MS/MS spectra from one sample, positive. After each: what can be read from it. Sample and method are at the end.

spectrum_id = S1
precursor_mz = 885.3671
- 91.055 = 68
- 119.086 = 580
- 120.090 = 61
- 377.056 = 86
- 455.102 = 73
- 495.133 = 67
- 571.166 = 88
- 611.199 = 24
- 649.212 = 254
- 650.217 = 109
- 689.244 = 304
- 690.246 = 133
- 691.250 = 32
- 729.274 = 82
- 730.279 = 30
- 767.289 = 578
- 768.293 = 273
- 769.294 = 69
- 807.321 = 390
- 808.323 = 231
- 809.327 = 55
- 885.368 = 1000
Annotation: Tentatively CC(C)(c1ccccc1)c1ccc(OP2(=O)OCC3(CO2)COP(=O)(Oc2ccc(C(C)(C)c4ccccc4)cc2C(C)(C)c2ccccc2)OC3)c(C(C)(C)c2ccccc2)c1 (C53H58O8P2, [M+H]+). Observed at 399 s.
Candidates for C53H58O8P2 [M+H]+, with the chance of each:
- CC(C)(c1ccccc1)c1ccc(OP2(=O)OCC3(CO2)COP(=O)(Oc2ccc(C(C)(C)c4ccccc4)cc2C(C)(C)c2ccccc2)OC3)c(C(C)(C)c2ccccc2)c1: 55%
- other: 45%
Assigned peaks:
- 91.055 C7H7+
- 119.086 C9H11+
- 377.056 C14H19O8P2+
- 571.166 C29H33O8P2+
- 649.212 C35H39O8P2+
- 689.244 C38H43O8P2+ (loss of C15H16)
- 729.274 C41H47O8P2+ (loss of C12H12)
- 767.289 C51H45O3P2+ (loss of C2H14O5)
- 885.368 precursor

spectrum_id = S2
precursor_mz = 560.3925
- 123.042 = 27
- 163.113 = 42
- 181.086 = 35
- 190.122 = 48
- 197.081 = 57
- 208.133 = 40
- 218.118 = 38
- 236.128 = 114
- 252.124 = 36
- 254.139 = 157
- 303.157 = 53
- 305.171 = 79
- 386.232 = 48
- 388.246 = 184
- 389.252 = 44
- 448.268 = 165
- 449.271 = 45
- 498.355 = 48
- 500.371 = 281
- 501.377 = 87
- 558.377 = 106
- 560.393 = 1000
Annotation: Ion C31H55NNaO6+, likely [M+Na]+ of C31H55NO6; structure open. Observed at 402 s.
Assigned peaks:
- 163.113 C11H15O+
- 197.081 C10H13O4+
- 208.133 C12H18NO2+
- 236.128 C13H18NO3+
- 252.124 C13H18NO4+
- 254.139 C13H20NO4+
- 386.232 C21H33NNaO4+ (loss of C10H22O2)
- 448.268 C23H39NNaO6+ (loss of C8H16)
- 500.371 C29H51NNaO4+ (loss of C2H4O2)
- 560.393 precursor

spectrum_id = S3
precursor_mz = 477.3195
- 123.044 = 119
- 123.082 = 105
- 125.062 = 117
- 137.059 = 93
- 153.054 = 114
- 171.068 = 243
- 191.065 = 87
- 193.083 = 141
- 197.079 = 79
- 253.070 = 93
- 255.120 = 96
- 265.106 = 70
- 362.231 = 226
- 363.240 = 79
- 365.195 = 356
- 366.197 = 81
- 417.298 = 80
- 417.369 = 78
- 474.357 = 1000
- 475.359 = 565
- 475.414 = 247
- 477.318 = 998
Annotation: Tentative composition C26H46NaO6+. A better scan would help confirm this. Much of the strong signal is not assigned to this ion. Observed at 405 s.

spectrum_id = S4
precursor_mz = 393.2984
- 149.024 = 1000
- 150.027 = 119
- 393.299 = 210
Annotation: Ion C22H42NaO4+, likely [M+Na]+ of C22H42O4; structure open. Observed at 406 s.

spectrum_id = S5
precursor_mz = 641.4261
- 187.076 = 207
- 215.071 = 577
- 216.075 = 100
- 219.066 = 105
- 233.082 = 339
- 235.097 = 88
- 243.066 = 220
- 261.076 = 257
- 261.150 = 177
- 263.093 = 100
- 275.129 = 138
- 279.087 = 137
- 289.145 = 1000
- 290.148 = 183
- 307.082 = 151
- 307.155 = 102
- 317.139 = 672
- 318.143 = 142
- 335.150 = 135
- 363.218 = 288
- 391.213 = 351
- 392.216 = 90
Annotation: Tentative composition C35H61O10+. This ion alone may not settle the call. Observed at 406 s.
Assigned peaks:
- 187.076 C12H11O2+
- 215.071 C13H11O3+
- 219.066 C12H11O4+
- 233.082 C13H13O4+
- 235.097 C13H15O4+
- 243.066 C14H11O4+
- 261.076 C14H13O5+
- 261.150 C16H21O3+
- 263.093 C14H15O5+
- 275.129 C16H19O4+
- 279.087 C14H15O6+
- 289.145 C17H21O4+
- 307.082 C15H15O7+
- 307.155 C17H23O5+
- 317.139 C18H21O5+
- 335.150 C18H23O6+
- 363.218 C21H31O5+

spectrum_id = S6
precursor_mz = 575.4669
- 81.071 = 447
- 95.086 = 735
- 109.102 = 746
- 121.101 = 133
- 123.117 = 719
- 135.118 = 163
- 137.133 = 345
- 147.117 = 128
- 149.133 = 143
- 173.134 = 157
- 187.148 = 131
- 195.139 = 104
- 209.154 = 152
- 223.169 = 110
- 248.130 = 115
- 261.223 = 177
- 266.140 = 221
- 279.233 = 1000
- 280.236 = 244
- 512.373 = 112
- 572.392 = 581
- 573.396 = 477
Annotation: Tentative composition C36H63O5+. Observed at 407 s.
Assigned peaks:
- 81.071 C6H9+
- 95.086 C7H11+
- 109.102 C8H13+
- 121.101 C9H13+
- 123.117 C9H15+
- 135.118 C10H15+
- 137.133 C10H17+
- 147.117 C11H15+
- 149.133 C11H17+
- 173.134 C13H17+
- 195.139 C12H19O2+
- 209.154 C13H21O2+
- 261.223 C18H29O+
- 279.233 C18H31O2+

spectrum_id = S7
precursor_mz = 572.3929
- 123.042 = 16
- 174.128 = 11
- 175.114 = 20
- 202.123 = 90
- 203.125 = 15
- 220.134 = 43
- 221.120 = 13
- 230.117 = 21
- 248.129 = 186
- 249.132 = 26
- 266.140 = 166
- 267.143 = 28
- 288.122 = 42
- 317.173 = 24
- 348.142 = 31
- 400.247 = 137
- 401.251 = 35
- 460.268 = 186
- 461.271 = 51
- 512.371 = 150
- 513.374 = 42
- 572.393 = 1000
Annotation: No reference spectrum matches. No formula scored well. Mass differences fit C2H4O2 to 512.371. Fragments with one fitting formula: 174.128 C12H16N+. Observed at 408 s.

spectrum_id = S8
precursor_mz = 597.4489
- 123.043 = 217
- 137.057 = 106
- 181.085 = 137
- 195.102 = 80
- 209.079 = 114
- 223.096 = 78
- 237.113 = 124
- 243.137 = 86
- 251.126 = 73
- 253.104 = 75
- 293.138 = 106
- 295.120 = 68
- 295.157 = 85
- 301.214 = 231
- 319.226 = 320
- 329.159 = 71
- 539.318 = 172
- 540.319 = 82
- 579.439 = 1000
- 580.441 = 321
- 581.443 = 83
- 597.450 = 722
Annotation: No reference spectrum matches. No formula scored well. Mass differences fit H2O to 579.439. Observed at 410 s.

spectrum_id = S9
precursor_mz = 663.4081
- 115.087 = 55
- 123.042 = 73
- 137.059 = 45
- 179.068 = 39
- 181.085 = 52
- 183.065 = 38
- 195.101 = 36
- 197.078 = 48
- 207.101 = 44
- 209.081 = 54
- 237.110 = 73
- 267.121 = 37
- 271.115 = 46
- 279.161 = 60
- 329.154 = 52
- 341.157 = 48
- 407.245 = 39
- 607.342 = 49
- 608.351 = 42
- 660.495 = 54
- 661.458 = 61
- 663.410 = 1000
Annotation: Tentative composition C35H60NaO10+. A better scan would help confirm this. Observed at 411 s.
Assigned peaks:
- 137.059 C6H10NaO2+
- 179.068 C8H12NaO3+
- 181.085 C8H14NaO3+
- 207.101 C10H16NaO3+
- 209.081 C11H13O4+
- 237.110 C11H18NaO4+
- 267.121 C12H20NaO5+
- 279.161 C16H23O4+
- 341.157 C24H21O2+
- 407.245 C23H35O6+
- 663.410 precursor

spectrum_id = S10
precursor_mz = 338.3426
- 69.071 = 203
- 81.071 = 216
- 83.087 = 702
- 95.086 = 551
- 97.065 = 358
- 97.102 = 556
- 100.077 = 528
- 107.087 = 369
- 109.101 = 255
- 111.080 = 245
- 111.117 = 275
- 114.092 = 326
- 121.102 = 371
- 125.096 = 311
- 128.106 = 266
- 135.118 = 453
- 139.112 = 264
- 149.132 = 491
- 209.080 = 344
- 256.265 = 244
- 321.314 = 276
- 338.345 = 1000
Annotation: Ion C22H44NO+, likely [M+H]+ of C22H43NO; structure open. Class: Fatty Acyls. Observed at 413 s.
Assigned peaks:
- 69.071 C5H9+
- 81.071 C6H9+
- 83.087 C6H11+
- 95.086 C7H11+
- 97.065 C6H9O+
- 97.102 C7H13+
- 100.077 C5H10NO+
- 107.087 C8H11+
- 109.101 C8H13+
- 111.117 C8H15+
- 114.092 C6H12NO+
- 121.102 C9H13+
- 125.096 C8H13O+
- 135.118 C10H15+
- 139.112 C9H15O+ (loss of C13H29N)
- 149.132 C11H17+ (loss of C11H27NO)
- 256.265 C16H34NO+ (loss of C6H10)
- 338.345 precursor

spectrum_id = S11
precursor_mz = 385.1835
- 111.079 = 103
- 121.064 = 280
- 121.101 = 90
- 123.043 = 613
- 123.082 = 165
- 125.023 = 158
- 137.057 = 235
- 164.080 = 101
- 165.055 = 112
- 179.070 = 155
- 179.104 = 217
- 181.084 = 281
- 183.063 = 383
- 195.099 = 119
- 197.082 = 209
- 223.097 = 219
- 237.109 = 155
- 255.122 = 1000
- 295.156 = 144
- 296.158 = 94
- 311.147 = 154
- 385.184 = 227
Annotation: Tentative composition C17H30NaO8+. Observed at 418 s.
Assigned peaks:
- 111.079 C5H12NaO+
- 121.064 C6H10NaO+
- 123.082 C8H11O+
- 137.057 C6H10NaO2+
- 165.055 C9H9O3+
- 181.084 C8H14NaO3+
- 183.063 C7H12NaO4+
- 195.099 C9H16NaO3+ (loss of C8H14O5)
- 197.082 C10H13O4+ (loss of C7H17NaO4)
- 255.122 C11H20NaO5+ (loss of C6H10O3)
- 295.156 C16H23O5+ (loss of CH7NaO3)
- 311.147 C14H24NaO6+ (loss of C3H6O2)
- 385.184 precursor

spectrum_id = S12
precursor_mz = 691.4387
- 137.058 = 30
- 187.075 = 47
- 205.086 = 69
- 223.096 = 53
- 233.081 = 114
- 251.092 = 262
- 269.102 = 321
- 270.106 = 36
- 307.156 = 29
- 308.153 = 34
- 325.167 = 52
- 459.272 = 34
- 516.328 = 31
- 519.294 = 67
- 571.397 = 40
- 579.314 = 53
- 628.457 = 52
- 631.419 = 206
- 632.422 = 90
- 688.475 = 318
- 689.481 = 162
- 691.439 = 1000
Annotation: Ion C37H64NaO10+, likely [M+Na]+ of C37H64O10; structure open. Observed at 423 s.
Assigned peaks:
- 137.058 C6H10NaO2+
- 187.075 C12H11O2+
- 205.086 C12H13O3+
- 223.096 C10H16NaO4+
- 233.081 C13H13O4+
- 251.092 C13H15O5+
- 307.156 C17H23O5+
- 325.167 C17H25O6+
- 459.272 C25H40NaO6+
- 519.294 C27H44NaO8+ (loss of C10H20O2)
- 571.397 C33H56NaO6+ (loss of C4H8O4)
- 579.314 C29H48NaO10+ (loss of C8H16)
- 631.419 C35H60NaO8+ (loss of C2H4O2)
- 691.439 precursor

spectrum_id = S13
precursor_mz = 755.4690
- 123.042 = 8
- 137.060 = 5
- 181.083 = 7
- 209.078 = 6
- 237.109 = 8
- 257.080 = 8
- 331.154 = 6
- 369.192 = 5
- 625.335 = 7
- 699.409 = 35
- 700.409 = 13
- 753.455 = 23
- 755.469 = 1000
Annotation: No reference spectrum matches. Formula candidates: C37H68N2NaO12+ (score 0.27, explains 90%). Mass differences fit C4H8 to 699.409. Observed at 425 s.

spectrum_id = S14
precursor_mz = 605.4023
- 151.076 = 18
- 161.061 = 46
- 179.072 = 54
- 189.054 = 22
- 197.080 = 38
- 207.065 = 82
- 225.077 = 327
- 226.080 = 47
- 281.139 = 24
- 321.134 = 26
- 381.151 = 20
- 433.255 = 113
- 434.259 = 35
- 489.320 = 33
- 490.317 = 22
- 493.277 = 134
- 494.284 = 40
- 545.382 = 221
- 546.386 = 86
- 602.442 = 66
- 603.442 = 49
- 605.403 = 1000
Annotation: Tentative composition C33H58NaO8+. Observed at 425 s.
Assigned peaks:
- 151.076 C9H11O2+
- 161.061 C10H9O2+
- 179.072 C10H11O3+
- 189.054 C9H10NaO3+
- 197.080 C8H14NaO4+
- 207.065 C11H11O4+
- 225.077 C11H13O5+
- 281.139 C15H21O5+
- 489.320 C27H46NaO6+ (loss of C6H12O2)
- 545.382 C31H54NaO6+ (loss of C2H4O2)
- 605.403 precursor

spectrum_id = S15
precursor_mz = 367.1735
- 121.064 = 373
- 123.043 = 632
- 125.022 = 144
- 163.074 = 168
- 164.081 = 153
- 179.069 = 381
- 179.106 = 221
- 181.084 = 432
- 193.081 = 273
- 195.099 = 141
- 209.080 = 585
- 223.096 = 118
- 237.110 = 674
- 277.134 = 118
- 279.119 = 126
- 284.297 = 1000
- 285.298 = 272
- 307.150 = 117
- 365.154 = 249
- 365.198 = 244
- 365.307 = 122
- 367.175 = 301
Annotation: Tentative composition C17H28NaO7+. The call may need more than this one scan. Observed at 434 s.

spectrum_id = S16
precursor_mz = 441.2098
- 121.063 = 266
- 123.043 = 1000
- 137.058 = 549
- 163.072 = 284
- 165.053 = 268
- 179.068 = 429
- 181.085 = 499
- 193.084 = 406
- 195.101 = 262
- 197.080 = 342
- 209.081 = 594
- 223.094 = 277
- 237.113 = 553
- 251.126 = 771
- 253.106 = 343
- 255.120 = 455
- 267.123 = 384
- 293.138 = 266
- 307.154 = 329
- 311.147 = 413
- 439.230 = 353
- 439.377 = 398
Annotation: Ion C20H34NaO9+, likely [M+Na]+ of C20H34O9; structure open. A better scan would help confirm this. Observed at 435 s.
Assigned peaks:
- 121.063 C6H10NaO+
- 137.058 C6H10NaO2+
- 165.053 C7H10NaO3+
- 179.068 C8H12NaO3+
- 181.085 C8H14NaO3+
- 193.084 C9H14NaO3+
- 197.080 C8H14NaO4+
- 237.113 C13H17O4+
- 251.126 C12H20NaO4+ (loss of C8H14O5)
- 253.106 C11H18NaO5+ (loss of C9H16O4)
- 293.138 C14H22NaO5+ (loss of C6H12O4)
- 307.154 C15H24NaO5+ (loss of C5H10O4)
- 311.147 C14H24NaO6+ (loss of C6H10O3)

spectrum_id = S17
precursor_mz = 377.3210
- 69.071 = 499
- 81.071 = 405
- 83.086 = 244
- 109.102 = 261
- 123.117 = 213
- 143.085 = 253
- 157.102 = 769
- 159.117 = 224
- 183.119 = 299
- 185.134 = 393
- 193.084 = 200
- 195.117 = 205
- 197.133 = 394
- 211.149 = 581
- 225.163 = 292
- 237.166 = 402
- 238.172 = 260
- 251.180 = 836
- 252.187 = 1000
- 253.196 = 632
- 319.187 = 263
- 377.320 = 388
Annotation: Tentative composition C28H41+. Observed at 439 s.
Candidates, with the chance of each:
- CC(C)C(C)C=CC(C)C1CC=C2C3=C(CCC21C)C1(C)CCC(O)CC1=CC3 as [M+H-H2O]+: 8%
- CC(C)C(C)C=CC(C)C1CCC2C3=CC=C4C=CCCC4(C)C3=CCC21C as [M+H]+: 7%
- other: 85%
Assigned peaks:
- 69.071 C5H9+
- 81.071 C6H9+
- 83.086 C6H11+
- 109.102 C8H13+
- 123.117 C9H15+
- 157.102 C12H13+
- 183.119 C14H15+ (loss of C14H26)
- 185.134 C14H17+ (loss of C14H24)
- 195.117 C15H15+ (loss of C13H26)
- 197.133 C15H17+ (loss of C13H24)
- 211.149 C16H19+ (loss of C12H22)
- 237.166 C18H21+ (loss of C10H20)
- 251.180 C19H23+ (loss of C9H18)
- 253.196 C19H25+ (loss of C9H16)
- 377.320 precursor

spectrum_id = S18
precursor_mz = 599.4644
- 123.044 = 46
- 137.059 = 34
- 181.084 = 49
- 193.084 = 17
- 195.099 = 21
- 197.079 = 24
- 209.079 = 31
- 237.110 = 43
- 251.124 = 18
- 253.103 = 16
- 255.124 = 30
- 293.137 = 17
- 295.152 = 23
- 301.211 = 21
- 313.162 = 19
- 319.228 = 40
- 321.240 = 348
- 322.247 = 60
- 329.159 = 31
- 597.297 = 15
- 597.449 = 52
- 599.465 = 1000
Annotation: Tentative composition C36H64NaO5+. A better scan would help confirm this. Observed at 443 s.
Assigned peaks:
- 137.059 C6H10NaO2+
- 181.084 C8H14NaO3+
- 193.084 C9H14NaO3+
- 197.079 C8H14NaO4+
- 209.079 C9H14NaO4+
- 237.110 C11H18NaO4+
- 255.124 C13H19O5+
- 293.137 C14H22NaO5+
- 295.152 C14H24NaO5+
- 319.228 C20H31O3+
- 321.240 C18H34NaO3+
- 599.465 precursor

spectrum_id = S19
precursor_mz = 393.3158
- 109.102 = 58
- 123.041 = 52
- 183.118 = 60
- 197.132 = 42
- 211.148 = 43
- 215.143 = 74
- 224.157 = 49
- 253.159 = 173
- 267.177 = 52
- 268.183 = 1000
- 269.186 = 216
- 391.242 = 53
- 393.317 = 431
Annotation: Tentative composition C28H41O+. A better scan would help confirm this. Observed at 444 s.
Assigned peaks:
- 109.102 C8H13+
- 183.118 C14H15+
- 253.159 C18H21O+ (loss of C10H20)
- 268.183 C19H24O+•
- 393.317 precursor

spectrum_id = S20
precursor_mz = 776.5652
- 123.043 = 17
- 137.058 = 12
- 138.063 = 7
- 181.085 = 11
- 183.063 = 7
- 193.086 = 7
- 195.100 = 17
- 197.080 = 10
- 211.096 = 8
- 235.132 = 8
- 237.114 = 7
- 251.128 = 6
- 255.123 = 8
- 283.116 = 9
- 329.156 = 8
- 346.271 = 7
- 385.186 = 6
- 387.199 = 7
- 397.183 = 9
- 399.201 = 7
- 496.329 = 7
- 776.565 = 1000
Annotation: Probably HexCer 37:3;O3, C43H79NO9, as [M+Na]+. This ion alone may not settle the call. Observed at 446 s.
Assigned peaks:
- 137.058 C6H10NaO2+
- 181.085 C8H14NaO3+
- 183.063 C7H12NaO4+
- 193.086 C11H13O3+
- 195.100 C9H16NaO3+
- 197.080 C8H14NaO4+
- 211.096 C9H16NaO4+
- 235.132 C12H20NaO3+
- 237.114 C13H17O4+
- 251.128 C12H20NaO4+
- 283.116 C12H20NaO6+
- 329.156 C23H21O2+
- 399.201 C18H32NaO8+
- 776.565 precursor

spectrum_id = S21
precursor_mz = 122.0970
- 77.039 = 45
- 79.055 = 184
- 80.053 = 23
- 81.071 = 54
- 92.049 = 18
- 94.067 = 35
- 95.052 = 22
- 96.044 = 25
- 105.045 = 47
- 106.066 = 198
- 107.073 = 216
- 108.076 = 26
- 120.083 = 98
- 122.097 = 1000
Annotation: Ion C8H12N+, likely [M+H]+ of C8H11N; structure open. Observed at 446 s.
Candidates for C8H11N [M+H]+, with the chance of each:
- 2,4,6-Trimethylpyridine, Cc1cc(C)nc(C)c1: 21%
- 3,5-Xylidine, Cc1cc(C)cc(N)c1: 4%
- 2,3-Xylidine, Cc1cccc(N)c1C: 3%
- 2,4-Dimethylaniline, Cc1ccc(N)c(C)c1: 3%
- other: 69%
Assigned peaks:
- 77.039 C6H5+ (loss of C2H7N)
- 79.055 C6H7+ (loss of C2H5N)
- 81.071 C6H9+ (loss of C2H3N)
- 92.049 C6H6N+ (loss of C2H6)
- 106.066 C7H8N+ (loss of CH4)
- 107.073 C7H9N+•
- 122.097 precursor

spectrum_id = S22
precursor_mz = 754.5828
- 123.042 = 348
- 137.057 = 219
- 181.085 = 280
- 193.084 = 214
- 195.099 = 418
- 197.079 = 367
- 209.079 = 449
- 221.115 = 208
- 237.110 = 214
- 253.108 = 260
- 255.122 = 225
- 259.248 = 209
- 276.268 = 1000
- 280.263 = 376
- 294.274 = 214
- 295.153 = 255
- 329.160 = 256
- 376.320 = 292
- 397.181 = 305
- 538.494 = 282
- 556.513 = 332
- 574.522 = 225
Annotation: The ion is C43H80NO9+. A better scan would help confirm this. Observed at 448 s.

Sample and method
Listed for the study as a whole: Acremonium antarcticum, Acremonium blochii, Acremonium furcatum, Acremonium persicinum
Mass spectrometer: impact HD
Preparation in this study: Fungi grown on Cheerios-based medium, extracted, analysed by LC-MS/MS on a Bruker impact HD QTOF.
Method: LC-MS/MS, Bruker impact HD
Medium: Cheerios-based medium
Data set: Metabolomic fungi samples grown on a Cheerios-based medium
